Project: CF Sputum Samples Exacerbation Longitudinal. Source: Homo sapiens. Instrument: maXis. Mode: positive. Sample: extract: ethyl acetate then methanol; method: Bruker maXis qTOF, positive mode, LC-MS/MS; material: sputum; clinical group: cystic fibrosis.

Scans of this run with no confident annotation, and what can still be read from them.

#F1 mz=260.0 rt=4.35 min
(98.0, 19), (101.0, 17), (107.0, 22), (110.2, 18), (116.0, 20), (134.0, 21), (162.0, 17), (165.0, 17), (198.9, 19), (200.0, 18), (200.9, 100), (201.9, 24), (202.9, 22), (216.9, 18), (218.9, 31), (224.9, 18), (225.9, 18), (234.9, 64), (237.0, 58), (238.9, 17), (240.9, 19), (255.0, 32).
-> Likely inorganic or metal-containing ion.

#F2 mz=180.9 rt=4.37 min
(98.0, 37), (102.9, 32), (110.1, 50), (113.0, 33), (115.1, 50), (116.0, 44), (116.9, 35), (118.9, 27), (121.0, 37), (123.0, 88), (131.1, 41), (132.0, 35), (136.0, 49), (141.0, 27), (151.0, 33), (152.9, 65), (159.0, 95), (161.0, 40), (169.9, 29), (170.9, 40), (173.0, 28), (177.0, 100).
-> Likely inorganic or metal-containing ion.

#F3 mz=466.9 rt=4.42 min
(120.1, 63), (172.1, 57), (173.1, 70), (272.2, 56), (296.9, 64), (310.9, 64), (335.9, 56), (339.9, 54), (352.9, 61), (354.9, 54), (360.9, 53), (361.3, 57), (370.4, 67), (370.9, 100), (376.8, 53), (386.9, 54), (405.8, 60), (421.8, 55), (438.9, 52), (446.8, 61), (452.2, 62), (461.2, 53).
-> Likely inorganic or metal-containing ion.

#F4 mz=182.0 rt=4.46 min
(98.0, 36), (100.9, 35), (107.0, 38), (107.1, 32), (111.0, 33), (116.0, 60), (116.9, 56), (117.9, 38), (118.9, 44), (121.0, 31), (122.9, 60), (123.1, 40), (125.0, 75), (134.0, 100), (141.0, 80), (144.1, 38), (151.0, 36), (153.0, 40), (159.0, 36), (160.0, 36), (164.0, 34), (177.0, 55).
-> Likely inorganic or metal-containing ion.

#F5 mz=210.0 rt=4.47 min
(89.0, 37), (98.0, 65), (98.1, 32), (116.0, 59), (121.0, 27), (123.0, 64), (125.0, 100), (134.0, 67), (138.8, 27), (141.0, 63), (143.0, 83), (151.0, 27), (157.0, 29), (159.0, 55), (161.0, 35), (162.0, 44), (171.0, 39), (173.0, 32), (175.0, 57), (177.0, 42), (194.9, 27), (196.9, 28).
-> Likely inorganic or metal-containing ion.

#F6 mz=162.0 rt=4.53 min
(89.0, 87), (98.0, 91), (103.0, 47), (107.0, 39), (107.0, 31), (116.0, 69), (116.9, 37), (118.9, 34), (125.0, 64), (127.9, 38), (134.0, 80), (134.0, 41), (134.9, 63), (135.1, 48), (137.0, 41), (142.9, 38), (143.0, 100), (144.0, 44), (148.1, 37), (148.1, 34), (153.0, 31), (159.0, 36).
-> Likely inorganic or metal-containing ion.

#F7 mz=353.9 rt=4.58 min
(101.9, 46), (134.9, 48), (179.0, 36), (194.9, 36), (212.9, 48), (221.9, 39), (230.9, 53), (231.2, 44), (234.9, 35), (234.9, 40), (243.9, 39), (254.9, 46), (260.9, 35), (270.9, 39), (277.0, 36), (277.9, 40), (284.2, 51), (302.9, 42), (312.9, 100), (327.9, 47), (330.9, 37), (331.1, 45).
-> Likely inorganic or metal-containing ion.

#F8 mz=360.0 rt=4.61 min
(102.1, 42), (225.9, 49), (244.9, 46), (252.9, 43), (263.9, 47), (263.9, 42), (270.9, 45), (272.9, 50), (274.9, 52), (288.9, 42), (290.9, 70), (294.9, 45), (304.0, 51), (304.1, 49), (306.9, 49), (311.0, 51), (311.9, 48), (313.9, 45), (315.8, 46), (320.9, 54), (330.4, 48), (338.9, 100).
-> Likely inorganic or metal-containing ion.

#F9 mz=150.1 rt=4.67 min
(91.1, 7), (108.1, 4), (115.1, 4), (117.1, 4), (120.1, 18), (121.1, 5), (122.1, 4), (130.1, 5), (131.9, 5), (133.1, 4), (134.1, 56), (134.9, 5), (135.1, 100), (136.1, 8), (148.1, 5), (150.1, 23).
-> Ion formula C10H16N+; adduct and structure open. This scan alone may not settle the call.

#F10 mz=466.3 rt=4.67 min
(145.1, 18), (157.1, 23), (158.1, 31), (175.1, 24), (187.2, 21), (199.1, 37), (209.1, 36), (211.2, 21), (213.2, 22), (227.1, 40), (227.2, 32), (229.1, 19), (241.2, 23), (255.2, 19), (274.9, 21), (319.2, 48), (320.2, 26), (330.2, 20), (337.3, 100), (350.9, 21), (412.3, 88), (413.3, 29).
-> Ion formula C26H44NO6+; adduct and structure open.

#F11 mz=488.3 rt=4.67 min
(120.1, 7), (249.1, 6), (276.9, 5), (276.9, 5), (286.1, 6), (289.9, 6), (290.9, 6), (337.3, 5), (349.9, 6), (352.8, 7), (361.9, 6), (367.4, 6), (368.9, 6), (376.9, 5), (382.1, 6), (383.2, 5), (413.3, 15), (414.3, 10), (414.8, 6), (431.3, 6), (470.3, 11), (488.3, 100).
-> Ion formula C26H43NNaO6+; adduct and structure open. Another ion of the same compound would help confirm this.

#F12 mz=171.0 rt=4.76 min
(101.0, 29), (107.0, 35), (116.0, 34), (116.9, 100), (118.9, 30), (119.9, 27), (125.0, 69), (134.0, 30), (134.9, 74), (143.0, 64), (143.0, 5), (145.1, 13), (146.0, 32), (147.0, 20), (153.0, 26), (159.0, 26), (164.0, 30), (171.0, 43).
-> Likely inorganic or metal-containing ion.

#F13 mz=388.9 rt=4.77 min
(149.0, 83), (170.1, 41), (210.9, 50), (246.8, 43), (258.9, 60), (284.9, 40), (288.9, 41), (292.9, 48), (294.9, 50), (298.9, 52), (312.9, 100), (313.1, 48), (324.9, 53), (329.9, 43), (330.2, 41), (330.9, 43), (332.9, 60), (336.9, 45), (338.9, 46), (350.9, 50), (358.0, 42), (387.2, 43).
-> Likely inorganic or metal-containing ion.

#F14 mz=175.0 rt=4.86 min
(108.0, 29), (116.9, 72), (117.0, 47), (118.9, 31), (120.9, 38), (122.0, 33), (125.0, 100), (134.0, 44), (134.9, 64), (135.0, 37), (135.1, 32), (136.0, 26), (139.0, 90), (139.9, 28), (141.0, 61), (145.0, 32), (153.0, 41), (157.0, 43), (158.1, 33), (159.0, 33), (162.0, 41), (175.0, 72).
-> Likely inorganic or metal-containing ion.

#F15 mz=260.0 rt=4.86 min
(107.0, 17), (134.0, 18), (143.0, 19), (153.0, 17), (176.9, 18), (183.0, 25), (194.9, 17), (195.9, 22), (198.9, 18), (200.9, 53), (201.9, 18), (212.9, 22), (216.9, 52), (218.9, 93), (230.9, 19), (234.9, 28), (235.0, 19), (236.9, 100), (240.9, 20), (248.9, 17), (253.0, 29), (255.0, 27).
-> Likely inorganic or metal-containing ion.

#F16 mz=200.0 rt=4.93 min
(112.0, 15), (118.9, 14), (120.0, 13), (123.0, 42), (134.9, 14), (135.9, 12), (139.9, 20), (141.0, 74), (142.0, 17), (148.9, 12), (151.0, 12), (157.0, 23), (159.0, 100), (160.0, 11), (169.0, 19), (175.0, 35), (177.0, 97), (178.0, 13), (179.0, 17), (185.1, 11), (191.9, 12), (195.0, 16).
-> Likely inorganic or metal-containing ion.

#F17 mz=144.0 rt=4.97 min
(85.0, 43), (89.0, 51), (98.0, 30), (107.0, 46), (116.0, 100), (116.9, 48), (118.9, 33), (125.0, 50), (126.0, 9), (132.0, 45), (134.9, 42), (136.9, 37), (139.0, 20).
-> Likely inorganic or metal-containing ion.

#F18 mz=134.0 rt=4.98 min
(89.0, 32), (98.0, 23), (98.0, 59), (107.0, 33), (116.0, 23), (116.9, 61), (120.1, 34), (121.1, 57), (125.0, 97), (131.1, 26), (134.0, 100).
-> Likely inorganic or metal-containing ion. This scan alone may not settle the call.

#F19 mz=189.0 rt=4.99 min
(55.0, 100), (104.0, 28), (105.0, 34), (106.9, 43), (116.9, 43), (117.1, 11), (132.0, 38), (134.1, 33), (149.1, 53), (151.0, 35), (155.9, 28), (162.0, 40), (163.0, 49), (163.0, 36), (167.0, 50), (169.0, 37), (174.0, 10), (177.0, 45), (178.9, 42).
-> Likely inorganic or metal-containing ion.

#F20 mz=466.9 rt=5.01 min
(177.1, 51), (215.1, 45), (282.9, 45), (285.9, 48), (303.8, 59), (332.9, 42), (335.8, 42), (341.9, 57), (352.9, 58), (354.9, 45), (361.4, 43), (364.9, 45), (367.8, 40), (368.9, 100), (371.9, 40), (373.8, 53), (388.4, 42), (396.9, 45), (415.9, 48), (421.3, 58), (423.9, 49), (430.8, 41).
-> Likely inorganic or metal-containing ion.

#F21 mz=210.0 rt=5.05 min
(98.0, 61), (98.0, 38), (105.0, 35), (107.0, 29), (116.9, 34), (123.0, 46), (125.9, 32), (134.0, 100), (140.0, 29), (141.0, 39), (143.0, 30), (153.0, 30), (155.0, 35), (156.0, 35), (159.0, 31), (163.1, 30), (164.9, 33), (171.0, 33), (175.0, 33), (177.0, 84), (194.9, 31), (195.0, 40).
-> Likely inorganic or metal-containing ion.

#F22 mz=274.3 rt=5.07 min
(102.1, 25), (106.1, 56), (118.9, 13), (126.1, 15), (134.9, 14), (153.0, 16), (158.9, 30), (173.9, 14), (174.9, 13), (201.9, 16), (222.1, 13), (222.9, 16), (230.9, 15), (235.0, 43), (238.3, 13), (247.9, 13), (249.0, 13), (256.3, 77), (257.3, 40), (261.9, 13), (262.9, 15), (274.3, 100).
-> Ion formula probably C16H36NO2+.
